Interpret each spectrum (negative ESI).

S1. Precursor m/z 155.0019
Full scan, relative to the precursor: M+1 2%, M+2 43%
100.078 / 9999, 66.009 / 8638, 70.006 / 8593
Best ion formula, uncertain: C3H7O5S-. A better scan would help confirm this. RT = 106 s Energy setting: 77.

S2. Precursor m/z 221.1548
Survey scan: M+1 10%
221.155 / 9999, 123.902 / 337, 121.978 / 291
Best ion formula, uncertain: C14H21O2-. A better scan would help confirm this. RT = 109 s Energy setting: 77.

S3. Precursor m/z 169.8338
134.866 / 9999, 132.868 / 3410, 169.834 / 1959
Likely inorganic or metal-containing ion. A better scan would help confirm this. Confidence 0.78. RT = 110 s Energy setting: 77.

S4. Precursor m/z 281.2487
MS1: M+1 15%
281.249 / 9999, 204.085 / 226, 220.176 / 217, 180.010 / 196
Ion formula C18H33O2-; adduct and structure open. May be an in-source fragment. RT = 107 s Energy setting: 77.

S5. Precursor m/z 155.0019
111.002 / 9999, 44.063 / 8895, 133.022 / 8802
Best ion formula, uncertain: C6H4ClN2O-. RT = 110 s Energy setting: 77.

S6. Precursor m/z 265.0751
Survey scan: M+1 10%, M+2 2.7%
59.014 / 9999 [C2H3O2-], 96.960 / 4855 [HO4S-], 79.958 / 2002, 52.898 / 951, 77.032 / 895, 73.086 / 743
C10H17O6S-; most likely C10H18O6S as [M-H]-. No structure assigned. A better scan would help confirm this. Confidence 0.79. RT = 108 s Energy setting: 77.

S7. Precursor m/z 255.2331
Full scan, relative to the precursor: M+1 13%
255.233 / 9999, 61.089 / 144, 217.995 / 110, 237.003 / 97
Ion formula C16H31O2-; adduct and structure open. May be an in-source fragment. RT = 108 s Energy setting: 77.

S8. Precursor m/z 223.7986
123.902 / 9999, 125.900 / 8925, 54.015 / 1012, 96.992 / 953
Likely inorganic or metal-containing ion. Confidence 0.65. RT = 109 s Energy setting: 77.

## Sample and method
Organism: Escherichia coli
MS platform: Thermo Orbitrap Exploris 240
Material: bacterial cell pellet
Strain: clinical isolate
Time: 0 h
Dose: 4x MIC
Dataset: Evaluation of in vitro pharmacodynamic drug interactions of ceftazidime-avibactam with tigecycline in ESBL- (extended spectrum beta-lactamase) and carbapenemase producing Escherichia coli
